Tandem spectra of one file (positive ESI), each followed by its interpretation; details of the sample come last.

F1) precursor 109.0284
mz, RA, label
53.0025, 58, C3HO+
53.0389, 999, C4H5+
54.0423, 40, 
55.0181, 102, C3H3O+
65.0387, 34, 
67.0543, 481, 
68.9972, 180, C3HO2+
79.0543, 241, 
80.0495, 31, 
81.0335, 526, C5H5O+
81.0699, 482, 
82.0652, 37, 
83.0127, 153, C4H3O2+
87.0040, 215, 
91.0542, 40, 
92.0494, 32, 
94.0412, 36, 
109.0284, 433, precursor
Assignment: Tentatively 5-Hydroxymethyl-2-furancarboxaldehyde, O=Cc1ccc(CO)o1 or a related isomer (C6H6O3, [M+H-H2O]+). (p = 0.53). Retention time: 25 s.
Structure candidates, most likely first: 5-Hydroxymethyl-2-furancarboxaldehyde, O=Cc1ccc(CO)o1 as [M+H-H2O]+, p=26%; 1,4-benzoquinone, O=C1C=CC(=O)C=C1 as [M+H]+, p=4%; something else, p=70%

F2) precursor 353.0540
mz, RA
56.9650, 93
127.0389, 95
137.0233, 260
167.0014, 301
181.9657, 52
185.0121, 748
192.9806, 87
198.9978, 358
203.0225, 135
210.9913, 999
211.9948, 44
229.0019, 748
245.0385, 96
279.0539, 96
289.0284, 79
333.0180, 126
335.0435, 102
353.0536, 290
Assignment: Probably not a sample metabolite as such: calcium adduct ion, CaC9H18N4O6Cl+. (p = 0.61). Retention time: 22 s.

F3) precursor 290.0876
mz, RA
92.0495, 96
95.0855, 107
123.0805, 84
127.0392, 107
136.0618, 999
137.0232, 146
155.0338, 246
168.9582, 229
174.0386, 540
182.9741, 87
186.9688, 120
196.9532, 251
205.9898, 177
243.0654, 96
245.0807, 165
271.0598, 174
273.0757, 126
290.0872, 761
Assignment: Low-mass fragments fit 155.0338 C7H7O4+, 136.0618 C5H6N5+, 127.0392 C6H7O3+, 92.0495 C6H6N+. Often a marker: 136.0618 (protonated adenine); isomers are possible. Retention time: 24 s.

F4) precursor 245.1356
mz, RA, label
92.0495, 12, 
109.0284, 14, 
111.0805, 11, 
144.1022, 16, 
151.0727, 999, 
152.0775, 27, 
163.0726, 270, C6H7N6+
165.0883, 193, C6H9N6+
181.0832, 261, C6H9N6O+
183.0990, 53, C6H11N6O+
195.0989, 380, C7H11N6O+
196.1022, 19, 
212.0710, 12, 
213.0798, 14, 
213.1094, 179, C7H13N6O2+
227.1249, 30, 
228.0327, 11, 
228.0653, 15, 
Assignment: Ion formula probably C8H17N6O3+. A better scan would help confirm this. (p = 0.69). Retention time: 35 s.
Structure candidates for C8H16N6O3 [M+H]+, most likely first: COCNc1nc(NCO)nc(NCOC)n1, p=25%; COCN(COC)c1nc(N)nc(NCO)n1, p=11%; something else, p=64%

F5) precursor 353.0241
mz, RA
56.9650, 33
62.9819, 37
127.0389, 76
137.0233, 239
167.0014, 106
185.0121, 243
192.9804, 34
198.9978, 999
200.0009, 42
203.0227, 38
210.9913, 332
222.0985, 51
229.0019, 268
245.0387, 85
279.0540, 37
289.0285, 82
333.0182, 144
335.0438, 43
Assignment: Precursor loses HF to 333.0182. Low-mass fragments fit 127.0389 C6H7O3+. Retention time: 28 s.

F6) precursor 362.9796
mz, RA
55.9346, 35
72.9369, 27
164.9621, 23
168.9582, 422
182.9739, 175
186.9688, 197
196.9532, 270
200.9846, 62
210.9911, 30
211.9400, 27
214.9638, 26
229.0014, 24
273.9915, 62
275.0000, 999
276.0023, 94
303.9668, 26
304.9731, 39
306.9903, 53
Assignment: Likely inorganic or metal-containing ion. (p = 0.80). Retention time: 30 s.

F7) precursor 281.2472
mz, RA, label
57.0702, 103, C4H9+
67.0543, 84, C5H7+
69.0699, 267, C5H9+
81.0699, 165, C6H9+
83.0855, 242, C6H11+
95.0855, 182, C7H11+
97.1012, 241, C7H13+
109.1012, 119, C8H13+
111.1168, 132, C8H15+
127.0390, 92, 
133.1011, 89, C10H13+
136.0618, 999, 
137.0233, 288, 
147.1167, 101, C11H15+
155.0338, 89, 
210.9911, 92, 
245.2262, 192, C18H29+
263.2368, 145, C18H31O+
Assignment: Ion formula C18H33O2+; adduct and structure open. (p = 1.00). Retention time: 23 s.

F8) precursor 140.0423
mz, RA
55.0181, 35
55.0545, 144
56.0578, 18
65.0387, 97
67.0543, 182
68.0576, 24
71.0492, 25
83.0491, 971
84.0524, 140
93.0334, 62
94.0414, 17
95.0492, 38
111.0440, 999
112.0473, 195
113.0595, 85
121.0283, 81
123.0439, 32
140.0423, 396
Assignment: Ion formula C7H7O3+; adduct and structure open. What was isolated is the M+1 isotope of that ion. (p = 0.98). Retention time: 31 s.

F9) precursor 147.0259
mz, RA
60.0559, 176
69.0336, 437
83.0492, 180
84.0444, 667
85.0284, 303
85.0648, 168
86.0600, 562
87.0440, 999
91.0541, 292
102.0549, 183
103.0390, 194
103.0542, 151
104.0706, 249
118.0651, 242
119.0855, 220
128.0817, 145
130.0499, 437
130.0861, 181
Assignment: No confident match or formula. Retention time: 19 s.

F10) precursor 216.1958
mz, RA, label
76.0757, 219, C3H10NO+
85.0647, 24, C5H9O+
116.1069, 395, C6H14NO+
123.1168, 17, C9H15+
135.0804, 19, 
137.0233, 19, 
139.0726, 22, 
151.0727, 45, 
152.0780, 19, 
153.0546, 37, 
153.0908, 17, 
160.1332, 13, 
163.0751, 15, 
181.0495, 76, 
181.0854, 19, 
199.0601, 16, 
199.0965, 18, 
216.1957, 999, precursor
Assignment: C12H26NO2+; most likely C12H25NO2 as [M+H]+. No structure assigned. A better scan would help confirm this. (p = 0.90). Retention time: 27 s.
Structure candidates, most likely first: 1-(2-hydroxypropyl)-2,2,6,6-tetramethylpiperidin-4-ol, CC(O)CN1C(C)(C)CC(O)CC1(C)C as [M+H]+, p=13%; 1-(3-hydroxypropyl)-2,2,6,6-tetramethylpiperidin-4-ol, CC1(C)CC(O)CC(C)(C)N1CCCO as [M+H]+ (in silico), p=8%; CC1(C)CC(O)CC(C)(C)[N+]1(C)CCO as [M]+, p=3%; something else, p=76%

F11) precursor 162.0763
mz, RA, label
70.0652, 121, C4H8N+
71.0492, 463, C4H7O+
72.0444, 127, C3H6NO+
79.0542, 398, 
81.0699, 158, 
83.0491, 192, C5H7O+
90.0549, 150, C3H8NO2+
97.0648, 230, 
102.0550, 524, C4H8NO2+
105.0699, 128, 
113.0596, 483, 
117.0698, 185, 
125.0597, 206, 
126.0549, 154, C6H8NO2+
135.0804, 119, 
143.0702, 122, 
144.0654, 999, C6H10NO3+
145.0646, 126, 
Assignment: C6H12NO4+; most likely C6H11NO4 as [M+H]+. No structure assigned. (p = 0.84). Retention time: 22 s.

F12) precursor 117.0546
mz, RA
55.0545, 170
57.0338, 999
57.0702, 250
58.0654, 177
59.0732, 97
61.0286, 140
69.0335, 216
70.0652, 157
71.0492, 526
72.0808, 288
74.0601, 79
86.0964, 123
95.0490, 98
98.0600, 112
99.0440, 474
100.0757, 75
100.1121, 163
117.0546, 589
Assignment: Precursor loses H2O to 99.0440, CH2O2 to 71.0492, C2H4O2 to 57.0338. Low-mass fragments fit 99.0440 C5H7O2+, 71.0492 C4H7O+, 69.0335 C4H5O+, 61.0286 C2H5O2+, 57.0702 C4H9+, 57.0338 C3H5O+, 55.0545 C4H7+. Retention time: 23 s.

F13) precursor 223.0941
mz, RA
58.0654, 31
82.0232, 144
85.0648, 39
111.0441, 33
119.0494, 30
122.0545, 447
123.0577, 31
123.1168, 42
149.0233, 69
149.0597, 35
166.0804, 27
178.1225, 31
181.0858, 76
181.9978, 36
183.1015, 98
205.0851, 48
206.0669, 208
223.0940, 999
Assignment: Ion formula probably C10H16NaO4+. Retention time: 31 s.

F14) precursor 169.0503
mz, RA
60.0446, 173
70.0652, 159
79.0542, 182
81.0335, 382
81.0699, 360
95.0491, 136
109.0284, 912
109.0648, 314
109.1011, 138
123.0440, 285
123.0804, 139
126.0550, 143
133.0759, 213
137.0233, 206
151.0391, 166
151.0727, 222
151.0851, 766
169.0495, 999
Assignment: Precursor loses H2O to 151.0391, CH4O to 137.0233, CH2O2 to 123.0440, C2H4O2 to 109.0284. Low-mass fragments fit 123.0440 C7H7O2+, 109.0648 C7H9O+, 109.0284 C6H5O2+, 95.0491 C6H7O+, 81.0699 C6H9+, 81.0335 C5H5O+, 79.0542 C6H7+, 60.0446 C2H6NO+. Retention time: 34 s.

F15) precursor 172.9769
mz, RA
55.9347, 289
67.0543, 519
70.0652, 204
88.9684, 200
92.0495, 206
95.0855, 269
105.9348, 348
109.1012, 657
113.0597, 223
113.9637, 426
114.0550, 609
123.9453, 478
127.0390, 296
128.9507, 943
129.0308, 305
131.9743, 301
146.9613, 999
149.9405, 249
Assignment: Probably not a sample metabolite as such: iron adduct ion, FeC4H7NO3+. (p = 0.95). Retention time: 20 s.

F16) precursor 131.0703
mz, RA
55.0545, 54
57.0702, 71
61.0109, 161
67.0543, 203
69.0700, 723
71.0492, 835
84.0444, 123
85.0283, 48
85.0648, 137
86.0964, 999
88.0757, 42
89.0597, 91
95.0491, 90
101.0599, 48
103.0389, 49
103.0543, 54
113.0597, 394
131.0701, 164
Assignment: Precursor loses H2O to 113.0597, CH2O2 to 85.0648, C2H4O2 to 71.0492, CH2O2 + H2O to 67.0543. Low-mass fragments fit 113.0597 C6H9O2+, 89.0597 C4H9O2+, 85.0648 C5H9O+, 84.0444 C4H6NO+, 71.0492 C4H7O+, 69.0700 C5H9+, 67.0543 C5H7+, 57.0702 C4H9+, 55.0545 C4H7+. Retention time: 26 s.

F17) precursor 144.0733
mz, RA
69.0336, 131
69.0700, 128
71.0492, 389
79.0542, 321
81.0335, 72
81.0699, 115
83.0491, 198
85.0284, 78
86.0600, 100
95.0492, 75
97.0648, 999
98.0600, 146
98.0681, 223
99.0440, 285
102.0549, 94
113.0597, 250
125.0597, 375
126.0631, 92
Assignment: C7H11O3+; most likely C7H10O3 as [M+H]+. No structure assigned. What was isolated is the M+1 isotope of that ion. (p = 0.78). Retention time: 21 s.

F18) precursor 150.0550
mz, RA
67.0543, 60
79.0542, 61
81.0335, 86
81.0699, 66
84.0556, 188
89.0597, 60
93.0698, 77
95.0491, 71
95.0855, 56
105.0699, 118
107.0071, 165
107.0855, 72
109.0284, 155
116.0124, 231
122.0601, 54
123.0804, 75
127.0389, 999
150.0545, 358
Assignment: Ion formula C8H8NO2+; adduct and structure open. A better scan would help confirm this. Retention time: 26 s.

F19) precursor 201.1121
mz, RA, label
79.0542, 445, C6H7+
93.0699, 307, C7H9+
95.0855, 116, C7H11+
97.0648, 105, C6H9O+
102.0913, 267, 
109.1012, 187, C8H13+
119.0855, 326, C9H11+
121.1011, 258, 
123.0440, 212, C7H7O2+
137.0233, 135, 
137.0961, 335, C9H13O+
139.0728, 248, 
141.0545, 111, C7H9O3+
147.0804, 360, C10H11O+
151.0726, 417, 
165.0910, 999, C10H13O2+
183.1015, 741, C10H15O3+
201.1119, 833, precursor
Assignment: C10H17O4+; most likely C10H16O4 as [M+H]+. No structure assigned. (p = 0.90). Retention time: 27 s.

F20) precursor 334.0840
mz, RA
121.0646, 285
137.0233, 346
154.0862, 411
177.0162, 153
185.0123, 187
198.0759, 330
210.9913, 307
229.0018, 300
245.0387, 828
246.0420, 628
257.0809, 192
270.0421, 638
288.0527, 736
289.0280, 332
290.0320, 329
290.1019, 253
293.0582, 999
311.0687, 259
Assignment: Low-mass fragments fit 154.0862 C8H12NO2+, 121.0646 C8H9O+. Retention time: 24 s.

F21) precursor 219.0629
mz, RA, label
60.0446, 35, 
79.0542, 14, C6H7+
80.0261, 21, C5H4O+•
93.0698, 13, C7H9+
111.0440, 20, C6H7O2+
113.0596, 13, C6H9O2+
120.0574, 69, C8H8O+•
123.0442, 14, C7H7O2+
127.0395, 13, C6H7O3+
137.0233, 19, C7H5O3+
141.0546, 23, C7H9O3+
165.0910, 21, 
177.0159, 172, C7H6NaO4+
178.0193, 33, 
183.1019, 16, 
191.0702, 22, 
201.0545, 26, 
219.0629, 999, precursor
Assignment: C10H12NaO4+; most likely C10H12O4 as [M+Na]+. No structure assigned. (p = 0.78). Retention time: 22 s.

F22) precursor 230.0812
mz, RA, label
67.0543, 30, C5H7+
81.0699, 18, 
92.0494, 111, C6H6N+
107.0491, 26, C7H7O+
109.1012, 47, 
111.0441, 27, C6H7O2+
123.0552, 20, 
125.0598, 18, C7H9O2+
127.0389, 45, C6H7O3+
130.0865, 24, 
139.0389, 18, C7H7O3+
151.0734, 21, 
166.0473, 59, 
173.1172, 17, 
194.0813, 19, 
198.1123, 16, 
212.0715, 73, C13H10NO2+
230.0811, 999, precursor
Assignment: Ion formula probably C13H12NO3+. (p = 0.81). Retention time: 23 s.

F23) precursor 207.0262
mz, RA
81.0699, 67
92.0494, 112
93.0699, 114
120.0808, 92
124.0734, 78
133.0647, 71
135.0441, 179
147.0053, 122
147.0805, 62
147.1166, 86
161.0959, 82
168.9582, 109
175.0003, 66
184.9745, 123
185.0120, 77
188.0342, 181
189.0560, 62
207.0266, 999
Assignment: Precursor loses CH4O to 175.0003, C2H4O2 to 147.0053. Retention time: 29 s.

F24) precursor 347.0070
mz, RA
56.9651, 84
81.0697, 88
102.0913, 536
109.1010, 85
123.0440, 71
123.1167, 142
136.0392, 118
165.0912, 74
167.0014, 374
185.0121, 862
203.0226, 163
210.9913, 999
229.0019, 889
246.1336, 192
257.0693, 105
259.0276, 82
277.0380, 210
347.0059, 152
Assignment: Low-mass fragments fit 123.1167 C9H15+, 123.0440 C7H7O2+, 109.1010 C8H13+, 102.0913 C5H12NO+, 81.0697 C6H9+. Candidate ion formulas, none certain: C10H13ClN2NaO6S+ 0.11. Retention time: 31 s.

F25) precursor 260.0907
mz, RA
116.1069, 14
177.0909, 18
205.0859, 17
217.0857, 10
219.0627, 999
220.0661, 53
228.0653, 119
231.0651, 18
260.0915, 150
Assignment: Ion formula probably C14H14NO4+. A better scan would help confirm this. Much of the strong signal is not assigned to this ion. Retention time: 33 s.

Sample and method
Organism or sample type: Alternaria
Mass spectrometer: Q Exactive
Preparation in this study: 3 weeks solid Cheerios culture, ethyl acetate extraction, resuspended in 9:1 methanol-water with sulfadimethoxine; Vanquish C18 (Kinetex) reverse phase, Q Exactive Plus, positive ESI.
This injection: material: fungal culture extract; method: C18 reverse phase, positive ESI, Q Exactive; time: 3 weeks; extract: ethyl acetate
Data set: Chemical and Genetic Fungal Diversity
Keywords: LCMS, ALTERNARIA
